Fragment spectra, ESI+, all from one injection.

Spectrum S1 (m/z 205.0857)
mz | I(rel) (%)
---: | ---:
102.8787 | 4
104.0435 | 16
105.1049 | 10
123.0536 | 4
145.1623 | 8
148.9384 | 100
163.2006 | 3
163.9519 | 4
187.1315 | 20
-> Ion formula probably C12H13O3+. A better scan would help confirm this. Much of the strong signal is not assigned to this ion. Retention 12.8 min.

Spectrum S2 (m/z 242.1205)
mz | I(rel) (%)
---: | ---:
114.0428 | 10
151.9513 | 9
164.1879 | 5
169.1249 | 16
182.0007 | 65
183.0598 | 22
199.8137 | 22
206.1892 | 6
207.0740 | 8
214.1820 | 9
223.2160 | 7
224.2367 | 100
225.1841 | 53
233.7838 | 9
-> Ion formula probably C12H20NO2S+. A better scan would help confirm this. Much of the strong signal is not assigned to this ion. Retention 12.9 min.

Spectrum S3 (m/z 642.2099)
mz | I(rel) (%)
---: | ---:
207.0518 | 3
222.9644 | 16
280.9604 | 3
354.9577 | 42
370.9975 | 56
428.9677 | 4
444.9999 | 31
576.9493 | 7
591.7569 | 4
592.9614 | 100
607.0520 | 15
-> Likely siloxane background ion. A better scan would help confirm this. Retention 13.0 min.

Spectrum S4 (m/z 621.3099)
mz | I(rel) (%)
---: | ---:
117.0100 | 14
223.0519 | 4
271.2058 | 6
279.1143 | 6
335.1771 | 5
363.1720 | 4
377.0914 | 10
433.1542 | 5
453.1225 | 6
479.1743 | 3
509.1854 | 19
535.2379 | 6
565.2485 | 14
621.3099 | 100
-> [M+H]+ of C33H50O7P2; best candidate, uncertain: CC(C)(C)c1ccc(OP2OCC3(CO2)COP(=O)(Oc2ccc(C(C)(C)C)cc2C(C)(C)C)OC3)c(C(C)(C)C)c1. Retention 13.0 min.
Candidates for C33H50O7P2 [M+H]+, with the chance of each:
- CC(C)(C)c1ccc(OP2OCC3(CO2)COP(=O)(Oc2ccc(C(C)(C)C)cc2C(C)(C)C)OC3)c(C(C)(C)C)c1 (0.55)
- none of these (0.45)
Annotated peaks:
- 621.3099 C33H51O7P2+ precursor
- 565.2485 C29H43O7P2+
- 535.2379 C28H41O6P2+
- 509.1854 C25H35O7P2+
- 479.1743 C24H33O6P2+
- 453.1225 C21H27O7P2+
- 433.1542 C19H31O7P2+
- 377.0914 C15H23O7P2+
- 363.1720 C20H28O4P+
- 335.1771 C19H28O3P+
- 279.1143 C15H20O3P+
- 271.2058 C19H27O+
- 223.0519 C11H12O3P+

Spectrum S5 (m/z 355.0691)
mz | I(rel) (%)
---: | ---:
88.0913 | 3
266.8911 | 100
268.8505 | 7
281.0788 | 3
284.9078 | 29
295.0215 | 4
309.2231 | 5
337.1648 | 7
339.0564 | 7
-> Likely siloxane background ion. A better scan would help confirm this. Retention 13.1 min.

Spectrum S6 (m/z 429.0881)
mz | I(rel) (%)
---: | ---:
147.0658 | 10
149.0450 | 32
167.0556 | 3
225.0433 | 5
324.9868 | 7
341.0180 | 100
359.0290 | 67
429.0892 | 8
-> Likely siloxane background ion. Retention 13.2 min.

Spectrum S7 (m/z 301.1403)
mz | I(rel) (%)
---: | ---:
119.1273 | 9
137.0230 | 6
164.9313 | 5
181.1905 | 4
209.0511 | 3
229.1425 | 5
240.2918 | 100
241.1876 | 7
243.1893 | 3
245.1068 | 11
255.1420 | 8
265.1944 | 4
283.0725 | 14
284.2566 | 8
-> Ion formula C16H22NaO4+; adduct and structure open. Another ion of the same compound would help confirm this. Retention 13.3 min.

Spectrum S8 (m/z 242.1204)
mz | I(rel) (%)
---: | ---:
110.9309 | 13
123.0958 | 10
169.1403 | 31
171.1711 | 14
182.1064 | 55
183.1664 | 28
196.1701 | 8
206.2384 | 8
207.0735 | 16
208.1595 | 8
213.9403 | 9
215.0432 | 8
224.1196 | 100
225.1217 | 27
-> Ion formula probably C12H20NO2S+. A better scan would help confirm this. Much of the strong signal is not assigned to this ion. Retention 13.4 min.

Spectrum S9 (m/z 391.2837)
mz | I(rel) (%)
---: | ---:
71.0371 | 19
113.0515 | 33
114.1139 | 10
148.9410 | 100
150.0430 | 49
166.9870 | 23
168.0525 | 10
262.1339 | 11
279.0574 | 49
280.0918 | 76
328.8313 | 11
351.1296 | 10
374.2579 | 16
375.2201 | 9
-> Ion formula C24H39O4+; adduct and structure open. A better scan would help confirm this. Much of the strong signal is not assigned to this ion. Retention 13.5 min.

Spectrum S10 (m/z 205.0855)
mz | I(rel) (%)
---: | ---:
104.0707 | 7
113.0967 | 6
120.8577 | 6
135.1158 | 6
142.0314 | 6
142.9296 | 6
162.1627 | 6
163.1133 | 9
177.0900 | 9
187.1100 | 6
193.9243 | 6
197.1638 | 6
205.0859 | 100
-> Ion formula probably C12H13O3+. Retention 13.5 min.

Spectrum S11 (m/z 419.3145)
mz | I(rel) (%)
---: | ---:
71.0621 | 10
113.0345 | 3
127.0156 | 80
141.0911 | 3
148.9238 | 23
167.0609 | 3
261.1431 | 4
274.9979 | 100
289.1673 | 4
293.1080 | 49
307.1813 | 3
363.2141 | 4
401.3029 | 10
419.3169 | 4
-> Ion formula probably C26H43O4+. Much of the strong signal is not assigned to this ion. Retention 13.5 min.

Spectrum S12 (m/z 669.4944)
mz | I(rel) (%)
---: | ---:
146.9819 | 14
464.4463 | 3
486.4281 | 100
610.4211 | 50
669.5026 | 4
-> A weak lead: SM 30:1;O2, C35H71N2O6P, [M+Na]+. Retention 13.6 min.
Annotated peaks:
- 610.4211 C32H62NNaO6P+
- 486.4281 C30H57NNaO2+
- 146.9819 C2H5NaO4P+

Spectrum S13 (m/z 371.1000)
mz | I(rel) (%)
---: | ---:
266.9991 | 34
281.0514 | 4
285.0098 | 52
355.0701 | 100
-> Likely siloxane background ion. A better scan would help confirm this. Retention 13.6 min.

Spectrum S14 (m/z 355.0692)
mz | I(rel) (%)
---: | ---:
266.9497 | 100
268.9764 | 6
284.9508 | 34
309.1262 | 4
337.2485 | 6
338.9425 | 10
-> Likely inorganic or metal-containing ion. A better scan would help confirm this. Retention 13.6 min.

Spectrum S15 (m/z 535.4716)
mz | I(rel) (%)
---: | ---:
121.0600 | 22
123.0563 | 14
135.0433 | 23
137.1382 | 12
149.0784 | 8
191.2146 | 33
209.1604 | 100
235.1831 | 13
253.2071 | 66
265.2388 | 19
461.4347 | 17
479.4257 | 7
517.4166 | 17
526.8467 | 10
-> Ion formula C34H63O4+; adduct and structure open. A better scan would help confirm this. Much of the strong signal is not assigned to this ion. Retention 13.7 min.

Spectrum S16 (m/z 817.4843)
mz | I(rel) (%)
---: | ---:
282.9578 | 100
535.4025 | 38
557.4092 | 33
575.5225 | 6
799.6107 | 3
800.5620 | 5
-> Ion formula probably C40H75NaO13P+. A better scan would help confirm this. Retention 13.7 min.

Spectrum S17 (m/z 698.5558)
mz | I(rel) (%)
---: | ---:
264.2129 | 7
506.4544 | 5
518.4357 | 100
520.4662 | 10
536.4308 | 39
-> Ion formula C40H76NO8+; adduct and structure open. A better scan would help confirm this. Retention 13.7 min.

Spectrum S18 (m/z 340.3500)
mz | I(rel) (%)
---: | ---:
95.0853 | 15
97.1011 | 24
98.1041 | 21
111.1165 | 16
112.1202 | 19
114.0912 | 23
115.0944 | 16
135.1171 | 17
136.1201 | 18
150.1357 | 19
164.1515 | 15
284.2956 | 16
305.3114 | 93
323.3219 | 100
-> By mass alone: 135.1171 C10H15+, 114.0912 C6H12NO+, 111.1165 C8H15+, 97.1011 C7H13+, 95.0853 C7H11+. Formula: undetermined. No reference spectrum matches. Retention 13.8 min.

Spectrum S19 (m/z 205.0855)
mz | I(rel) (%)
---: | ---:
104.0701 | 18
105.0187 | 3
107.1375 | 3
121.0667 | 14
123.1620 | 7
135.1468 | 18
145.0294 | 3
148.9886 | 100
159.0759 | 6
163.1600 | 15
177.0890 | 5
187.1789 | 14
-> Ion formula probably C12H13O3+. A better scan would help confirm this. Much of the strong signal is not assigned to this ion. Retention 13.8 min.

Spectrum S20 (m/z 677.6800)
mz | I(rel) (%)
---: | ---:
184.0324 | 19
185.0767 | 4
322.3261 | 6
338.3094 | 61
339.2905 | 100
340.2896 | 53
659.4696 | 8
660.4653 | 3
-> Ion formula probably C44H87N2O2+. The selected precursor is its M+2 isotope peak. Retention 13.9 min.

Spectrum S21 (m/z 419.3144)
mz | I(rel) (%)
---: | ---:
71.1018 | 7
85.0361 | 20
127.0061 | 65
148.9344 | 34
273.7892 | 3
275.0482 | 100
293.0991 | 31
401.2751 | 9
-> Ion formula C26H43O4+; adduct and structure open. A better scan would help confirm this. Much of the strong signal is not assigned to this ion. Retention 13.9 min.

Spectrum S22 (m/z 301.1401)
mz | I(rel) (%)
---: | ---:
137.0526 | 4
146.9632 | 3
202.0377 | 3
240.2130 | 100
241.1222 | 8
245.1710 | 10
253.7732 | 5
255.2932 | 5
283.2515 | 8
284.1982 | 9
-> Ion formula probably C16H22NaO4+. A better scan would help confirm this. Retention 13.9 min.

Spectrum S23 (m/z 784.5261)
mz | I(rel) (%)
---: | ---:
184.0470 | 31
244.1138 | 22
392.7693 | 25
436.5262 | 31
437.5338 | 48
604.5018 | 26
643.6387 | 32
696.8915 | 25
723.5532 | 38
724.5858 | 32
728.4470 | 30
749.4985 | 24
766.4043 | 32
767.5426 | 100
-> Ion formula probably C48H70N3O6+. Another ion of the same compound would help confirm this. Much of the strong signal is not assigned to this ion. Retention 14.1 min.

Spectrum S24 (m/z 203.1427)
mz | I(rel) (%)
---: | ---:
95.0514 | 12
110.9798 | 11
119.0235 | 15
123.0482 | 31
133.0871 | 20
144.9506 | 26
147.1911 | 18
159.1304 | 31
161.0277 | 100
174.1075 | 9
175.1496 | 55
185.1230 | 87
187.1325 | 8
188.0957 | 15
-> Ion formula probably C14H19O+. May be an in-source fragment. Much of the strong signal is not assigned to this ion. Retention 14.1 min.

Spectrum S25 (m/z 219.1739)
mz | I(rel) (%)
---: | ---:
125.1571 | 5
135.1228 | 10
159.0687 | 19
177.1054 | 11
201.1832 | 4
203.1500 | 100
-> Ion formula probably C15H23O+. A better scan would help confirm this. Much of the strong signal is not assigned to this ion. Retention 14.2 min.

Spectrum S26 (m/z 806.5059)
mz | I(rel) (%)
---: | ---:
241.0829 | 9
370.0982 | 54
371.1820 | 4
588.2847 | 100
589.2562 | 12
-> Likely formula C48H69N3O6 ([M+Na]+, ion C48H69N3NaO6+). Class: Benzene and substituted derivatives. A better scan would help confirm this. Retention 14.3 min.
Candidates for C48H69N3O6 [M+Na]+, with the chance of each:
- Irganox 3114, CC(C)(C)c1cc(Cn2c(=O)n(Cc3cc(C(C)(C)C)c(O)c(C(C)(C)C)c3)c(=O)n(Cc3cc(C(C)(C)C)c(O)c(C(C)(C)C)c3)c2=O)cc(C(C)(C)C)c1O (0.30)
- none of these (0.70)
Annotated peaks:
- 371.1820 C20H28NaO5+
- 241.0829 C13H14NaO3+

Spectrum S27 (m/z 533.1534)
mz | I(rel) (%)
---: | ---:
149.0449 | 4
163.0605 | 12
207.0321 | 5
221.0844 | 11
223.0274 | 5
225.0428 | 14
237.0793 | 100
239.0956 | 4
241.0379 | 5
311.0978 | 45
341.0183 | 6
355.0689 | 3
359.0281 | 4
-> Tentative formulas, best first: C20H29N4O11S+, score 0.27. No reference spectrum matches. Retention 14.3 min.

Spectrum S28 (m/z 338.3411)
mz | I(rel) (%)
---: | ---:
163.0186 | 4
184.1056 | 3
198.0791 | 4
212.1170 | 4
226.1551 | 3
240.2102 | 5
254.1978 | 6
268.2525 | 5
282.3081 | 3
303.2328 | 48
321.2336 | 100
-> Ion formula C22H44NO+; adduct and structure open. A better scan would help confirm this. Much of the strong signal is not assigned to this ion. Retention 14.3 min.

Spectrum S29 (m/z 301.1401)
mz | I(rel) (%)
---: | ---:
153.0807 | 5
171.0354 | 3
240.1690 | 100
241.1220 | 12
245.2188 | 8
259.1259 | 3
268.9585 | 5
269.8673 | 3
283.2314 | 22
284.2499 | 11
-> Ion formula probably C16H22NaO4+. A better scan would help confirm this. Retention 14.4 min.

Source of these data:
Sample origin: Homo sapiens
Mass spectrometer: LTQ Velos ETD
Clinical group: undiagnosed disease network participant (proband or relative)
Method: LC-MS/MS lipidomics, positive mode
Material: blood plasma
Dataset: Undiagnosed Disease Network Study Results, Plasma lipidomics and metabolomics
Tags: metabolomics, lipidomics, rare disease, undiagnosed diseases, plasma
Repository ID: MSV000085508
